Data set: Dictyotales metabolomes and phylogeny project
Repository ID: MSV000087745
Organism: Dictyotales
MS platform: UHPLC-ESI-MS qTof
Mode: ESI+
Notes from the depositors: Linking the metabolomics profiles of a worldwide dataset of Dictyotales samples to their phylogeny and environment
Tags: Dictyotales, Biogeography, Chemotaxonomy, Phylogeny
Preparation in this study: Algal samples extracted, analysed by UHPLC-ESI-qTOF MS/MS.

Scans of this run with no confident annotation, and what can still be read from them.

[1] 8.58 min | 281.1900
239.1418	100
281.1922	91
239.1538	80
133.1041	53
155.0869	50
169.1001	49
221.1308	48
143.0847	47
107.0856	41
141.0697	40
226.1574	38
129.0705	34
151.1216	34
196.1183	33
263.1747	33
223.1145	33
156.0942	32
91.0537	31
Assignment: Fragments with one fitting formula: 143.0847 C11H11+, 141.0697 C11H9+, 129.0705 C10H9+, 107.0856 C8H11+, 91.0537 C7H7+. Often a marker: 91.0537 (benzyl or tropylium); isomers are possible.

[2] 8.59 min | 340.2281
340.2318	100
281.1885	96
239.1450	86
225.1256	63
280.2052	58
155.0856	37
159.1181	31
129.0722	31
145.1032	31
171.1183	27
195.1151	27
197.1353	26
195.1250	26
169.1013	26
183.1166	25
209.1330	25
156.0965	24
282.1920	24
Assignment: Fragments with one fitting formula: 169.1013 C13H13+, 155.0856 C12H11+.

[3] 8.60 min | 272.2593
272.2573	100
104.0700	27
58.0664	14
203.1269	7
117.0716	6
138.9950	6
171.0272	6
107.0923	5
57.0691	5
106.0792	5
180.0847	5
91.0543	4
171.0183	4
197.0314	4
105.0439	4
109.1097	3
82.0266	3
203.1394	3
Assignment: The ion is C16H34NO2+. A better scan would help confirm this.

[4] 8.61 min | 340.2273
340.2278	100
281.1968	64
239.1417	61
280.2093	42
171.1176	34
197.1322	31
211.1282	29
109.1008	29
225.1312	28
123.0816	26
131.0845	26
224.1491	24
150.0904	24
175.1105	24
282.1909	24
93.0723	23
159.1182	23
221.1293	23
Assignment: Fragments with one fitting formula: 171.1176 C13H15+, 109.1008 C8H13+.

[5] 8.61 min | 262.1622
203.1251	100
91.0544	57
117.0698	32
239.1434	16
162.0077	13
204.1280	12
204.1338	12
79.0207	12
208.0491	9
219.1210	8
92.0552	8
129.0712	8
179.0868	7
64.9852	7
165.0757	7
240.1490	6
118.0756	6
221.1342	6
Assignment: Fragments with one fitting formula: 117.0698 C9H9+, 91.0544 C7H7+. Often a marker: 91.0544 (benzyl or tropylium); isomers are possible.

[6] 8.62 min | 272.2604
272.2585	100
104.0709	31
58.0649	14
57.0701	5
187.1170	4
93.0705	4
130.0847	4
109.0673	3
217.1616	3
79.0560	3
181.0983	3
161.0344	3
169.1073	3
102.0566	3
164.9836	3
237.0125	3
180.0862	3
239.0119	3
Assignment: Fragments with one fitting formula: 104.0709 C4H10NO2+, 58.0649 C3H8N+, 57.0701 C4H9+.

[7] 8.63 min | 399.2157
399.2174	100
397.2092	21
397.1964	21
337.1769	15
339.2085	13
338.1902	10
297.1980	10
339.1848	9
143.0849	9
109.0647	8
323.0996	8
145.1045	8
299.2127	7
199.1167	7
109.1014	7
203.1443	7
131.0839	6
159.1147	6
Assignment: Fragments with one fitting formula: 143.0849 C11H11+, 109.1014 C8H13+.

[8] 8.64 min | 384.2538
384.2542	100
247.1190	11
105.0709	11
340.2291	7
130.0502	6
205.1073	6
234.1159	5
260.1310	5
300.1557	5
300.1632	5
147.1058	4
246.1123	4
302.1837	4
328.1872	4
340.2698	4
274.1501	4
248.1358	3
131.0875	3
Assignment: Tentative composition C24H34NO3+. A better scan would help confirm this.

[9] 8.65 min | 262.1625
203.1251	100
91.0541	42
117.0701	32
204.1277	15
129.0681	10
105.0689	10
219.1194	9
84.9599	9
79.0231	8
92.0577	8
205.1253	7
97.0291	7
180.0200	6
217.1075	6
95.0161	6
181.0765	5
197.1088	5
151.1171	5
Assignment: Fragments with one fitting formula: 117.0701 C9H9+, 91.0541 C7H7+. Often a marker: 91.0541 (benzyl or tropylium); isomers are possible.

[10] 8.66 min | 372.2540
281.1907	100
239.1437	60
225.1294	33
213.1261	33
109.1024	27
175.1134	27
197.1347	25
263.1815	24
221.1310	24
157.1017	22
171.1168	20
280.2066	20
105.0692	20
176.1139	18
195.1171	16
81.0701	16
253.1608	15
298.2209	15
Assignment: Tentative composition C23H34NO3+.
Fragment ions: m/z 81.0701 C6H9+; m/z 105.0692 C8H9+; m/z 157.1017 C12H13+; m/z 171.1168 C13H15+; m/z 195.1171 C15H15+ loss of C8H19NO3; m/z 213.1261 C15H17O+ loss of C8H17NO2; m/z 239.1437 C17H19O+ loss of C6H15NO2; m/z 280.2066 C20H26N+ loss of C3H8O3; m/z 281.1907 C20H25O+ loss of C3H9NO2

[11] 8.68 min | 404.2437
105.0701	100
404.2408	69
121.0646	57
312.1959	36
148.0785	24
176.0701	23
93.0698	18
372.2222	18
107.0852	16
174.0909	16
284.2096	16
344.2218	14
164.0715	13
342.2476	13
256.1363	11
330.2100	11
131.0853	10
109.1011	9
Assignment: Tentative composition C23H34NO5+.
Fragment ions: m/z 93.0698 C7H9+; m/z 105.0701 C8H9+; m/z 107.0852 C8H11+; m/z 109.1011 C8H13+; m/z 121.0646 C8H9O+; m/z 131.0853 C10H11+; m/z 164.0715 C9H10NO2+; m/z 174.0909 C11H12NO+; m/z 176.0701 C10H10NO2+; m/z 312.1959 C20H26NO2+ loss of C3H8O3; m/z 344.2218 C21H30NO3+ loss of C2H4O2

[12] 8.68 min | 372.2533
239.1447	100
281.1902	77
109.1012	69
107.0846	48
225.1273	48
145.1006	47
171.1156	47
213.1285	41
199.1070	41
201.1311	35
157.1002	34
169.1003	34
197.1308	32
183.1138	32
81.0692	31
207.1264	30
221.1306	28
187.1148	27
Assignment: Tentative composition C23H34NO3+.

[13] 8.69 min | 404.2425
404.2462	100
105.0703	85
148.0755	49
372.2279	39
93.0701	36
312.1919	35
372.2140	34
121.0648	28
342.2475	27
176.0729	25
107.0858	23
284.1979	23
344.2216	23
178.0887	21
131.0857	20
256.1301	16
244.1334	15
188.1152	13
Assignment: Neutral losses: C2H4O2 to 344.2216. Fragments with one fitting formula: 131.0857 C10H11+, 107.0858 C8H11+, 105.0703 C8H9+, 93.0701 C7H9+.

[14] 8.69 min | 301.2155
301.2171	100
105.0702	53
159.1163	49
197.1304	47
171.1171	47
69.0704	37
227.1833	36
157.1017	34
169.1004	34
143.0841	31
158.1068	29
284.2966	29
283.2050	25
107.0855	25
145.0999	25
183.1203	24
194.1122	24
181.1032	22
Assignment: The ion is C20H29O2+.

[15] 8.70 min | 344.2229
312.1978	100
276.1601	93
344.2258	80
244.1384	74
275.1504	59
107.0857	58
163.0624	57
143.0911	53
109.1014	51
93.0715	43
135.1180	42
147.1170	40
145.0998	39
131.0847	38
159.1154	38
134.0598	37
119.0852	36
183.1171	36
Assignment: Tentative composition C21H30NO3+. A better scan would help confirm this.

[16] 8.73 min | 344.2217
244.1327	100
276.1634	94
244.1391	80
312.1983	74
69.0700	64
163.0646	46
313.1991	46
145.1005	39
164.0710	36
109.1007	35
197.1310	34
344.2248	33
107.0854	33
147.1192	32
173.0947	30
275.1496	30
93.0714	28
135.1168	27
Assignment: Tentative composition C21H30NO3+.

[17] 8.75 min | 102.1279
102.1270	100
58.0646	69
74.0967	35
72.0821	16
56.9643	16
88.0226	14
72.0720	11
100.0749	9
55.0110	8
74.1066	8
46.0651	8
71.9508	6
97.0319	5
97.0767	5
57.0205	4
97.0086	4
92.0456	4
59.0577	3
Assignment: Ion C6H16N+, likely [M+H]+ of C6H15N; structure open. Likely class: Organonitrogen compounds. A better scan would help confirm this.
Fragment ions: m/z 46.0651 C2H8N+ loss of C4H8; m/z 58.0646 C3H8N+ loss of C3H8; m/z 74.0967 C4H12N+ loss of C2H4; m/z 102.1270 C6H16N+ (precursor)
Possible structures for C6H15N [M+H]+ (probability): Triethylamine, CCN(CC)CC (46%); other (54%)

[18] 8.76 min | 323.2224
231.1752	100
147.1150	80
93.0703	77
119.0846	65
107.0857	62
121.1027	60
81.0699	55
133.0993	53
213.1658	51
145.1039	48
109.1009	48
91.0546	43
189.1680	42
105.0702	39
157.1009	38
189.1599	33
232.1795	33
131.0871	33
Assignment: Tentative composition C19H31O4+. A better scan would help confirm this.

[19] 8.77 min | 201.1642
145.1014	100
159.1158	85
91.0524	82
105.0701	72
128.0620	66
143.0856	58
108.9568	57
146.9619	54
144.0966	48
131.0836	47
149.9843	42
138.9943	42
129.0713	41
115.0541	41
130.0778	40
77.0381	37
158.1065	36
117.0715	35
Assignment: Tentative composition C15H21+. Much of the strong signal is not assigned to this ion.

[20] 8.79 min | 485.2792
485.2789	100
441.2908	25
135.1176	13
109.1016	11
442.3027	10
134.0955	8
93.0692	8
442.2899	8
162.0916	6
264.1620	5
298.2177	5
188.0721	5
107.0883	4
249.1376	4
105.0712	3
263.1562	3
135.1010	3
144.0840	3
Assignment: Neutral losses: CO2 to 441.2908. Fragments with one fitting formula: 135.1176 C10H15+, 134.0955 C9H12N+, 109.1016 C8H13+, 93.0692 C7H9+.

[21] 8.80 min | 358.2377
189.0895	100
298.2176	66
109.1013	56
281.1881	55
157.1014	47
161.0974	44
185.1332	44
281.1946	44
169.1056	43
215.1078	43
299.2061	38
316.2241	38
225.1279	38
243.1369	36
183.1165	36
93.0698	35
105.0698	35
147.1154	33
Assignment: Tentative composition C22H32NO3+. A better scan would help confirm this.

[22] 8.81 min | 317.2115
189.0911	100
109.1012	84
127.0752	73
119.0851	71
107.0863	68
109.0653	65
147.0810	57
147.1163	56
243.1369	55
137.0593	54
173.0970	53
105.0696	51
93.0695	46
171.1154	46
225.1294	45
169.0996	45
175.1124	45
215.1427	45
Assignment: Ion C20H29O3+, likely [M+H]+ of C20H28O3; structure open.
Fragment ions: m/z 93.0695 C7H9+; m/z 105.0696 C8H9+; m/z 107.0863 C8H11+; m/z 109.0653 C7H9O+; m/z 109.1012 C8H13+; m/z 119.0851 C9H11+ loss of C11H18O3; m/z 127.0752 C7H11O2+ loss of C13H18O; m/z 137.0593 C8H9O2+ loss of C12H20O; m/z 147.0810 C10H11O+ loss of C10H18O2; m/z 147.1163 C11H15+ loss of C9H14O3; m/z 173.0970 C12H13O+ loss of C8H16O2; m/z 175.1124 C12H15O+ loss of C8H14O2; m/z 189.0911 C12H13O2+ loss of C8H16O; m/z 215.1427 C15H19O+ loss of C5H10O2; m/z 243.1369 C16H19O2+ loss of C4H10O

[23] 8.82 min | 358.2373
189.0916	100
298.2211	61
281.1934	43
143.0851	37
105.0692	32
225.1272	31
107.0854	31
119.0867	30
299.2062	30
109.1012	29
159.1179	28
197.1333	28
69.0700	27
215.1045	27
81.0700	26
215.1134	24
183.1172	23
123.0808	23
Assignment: Tentative composition C22H32NO3+. A better scan would help confirm this.
Fragment ions: m/z 69.0700 C5H9+; m/z 81.0700 C6H9+; m/z 105.0692 C8H9+; m/z 107.0854 C8H11+; m/z 109.1012 C8H13+; m/z 123.0808 C8H11O+; m/z 143.0851 C11H11+; m/z 183.1172 C14H15+ loss of C8H17NO3; m/z 189.0916 C12H13O2+ loss of C10H19NO; m/z 197.1333 C15H17+ loss of C7H15NO3; m/z 225.1272 C16H17O+ loss of C6H15NO2

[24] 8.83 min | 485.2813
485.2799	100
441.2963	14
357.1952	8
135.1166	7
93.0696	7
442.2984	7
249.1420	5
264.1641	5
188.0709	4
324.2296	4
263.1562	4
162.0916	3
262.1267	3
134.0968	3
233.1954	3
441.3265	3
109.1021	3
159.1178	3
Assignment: Fragments with one fitting formula: 135.1166 C10H15+, 134.0968 C9H12N+, 93.0696 C7H9+.

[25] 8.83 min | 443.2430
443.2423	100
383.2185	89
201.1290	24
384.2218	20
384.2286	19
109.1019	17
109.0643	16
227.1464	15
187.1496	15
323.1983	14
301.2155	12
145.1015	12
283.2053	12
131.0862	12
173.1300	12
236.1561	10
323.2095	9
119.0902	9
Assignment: Tentative composition C26H35O6+.
